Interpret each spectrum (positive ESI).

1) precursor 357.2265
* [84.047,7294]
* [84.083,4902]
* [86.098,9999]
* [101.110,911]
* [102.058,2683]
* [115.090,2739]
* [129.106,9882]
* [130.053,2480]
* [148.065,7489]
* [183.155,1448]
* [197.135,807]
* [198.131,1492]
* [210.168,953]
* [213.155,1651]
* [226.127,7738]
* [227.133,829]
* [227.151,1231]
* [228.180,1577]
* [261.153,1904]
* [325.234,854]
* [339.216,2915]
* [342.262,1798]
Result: Precursor loses H2O to 339.216, C5H7NO3 to 228.180. Elutes at 131 s.

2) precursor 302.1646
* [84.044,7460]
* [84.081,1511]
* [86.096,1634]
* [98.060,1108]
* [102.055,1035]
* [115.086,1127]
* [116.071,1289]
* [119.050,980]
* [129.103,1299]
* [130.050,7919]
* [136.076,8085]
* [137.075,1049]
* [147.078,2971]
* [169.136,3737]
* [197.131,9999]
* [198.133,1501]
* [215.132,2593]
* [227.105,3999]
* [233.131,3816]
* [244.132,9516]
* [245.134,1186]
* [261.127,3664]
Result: Fragments with one fitting formula: 116.071 C5H10NO2+, 115.086 C5H11N2O+, 102.055 C4H8NO2+, 86.096 C5H12N+, 84.081 C5H10N+, 84.044 C4H6NO+. Commonly read as 86.096 (leucine or isoleucine immonium), 84.081 (lysine or pipecolate immonium), 84.044 (glutamate or glutamine fragment), though other structures fit. Elutes at 131 s.

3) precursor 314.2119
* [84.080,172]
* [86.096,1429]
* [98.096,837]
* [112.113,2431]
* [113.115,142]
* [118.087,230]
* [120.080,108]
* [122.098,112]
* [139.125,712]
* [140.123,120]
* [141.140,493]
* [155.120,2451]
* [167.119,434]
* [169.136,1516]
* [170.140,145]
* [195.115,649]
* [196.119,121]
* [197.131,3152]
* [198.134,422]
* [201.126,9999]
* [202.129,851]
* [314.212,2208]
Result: Candidate ion formulas, none certain: C20H28NO2+ (score 0.71, explains 55%). Top candidate: [M+H]+ of C20H27NO2. Under C20H28NO2+: peaks explained: 201.126 C14H17O+, 197.131 C15H17+, 195.115 C15H15+, 112.113 C7H14N+, 98.096 C6H12N+, 86.096 C5H12N+. Elutes at 130 s.

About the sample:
Source: Staphylococcus epidermidis
Acquired on: maXis 4G
This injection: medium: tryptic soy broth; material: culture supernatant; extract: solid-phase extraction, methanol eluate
Project: AMG Bloom Attack
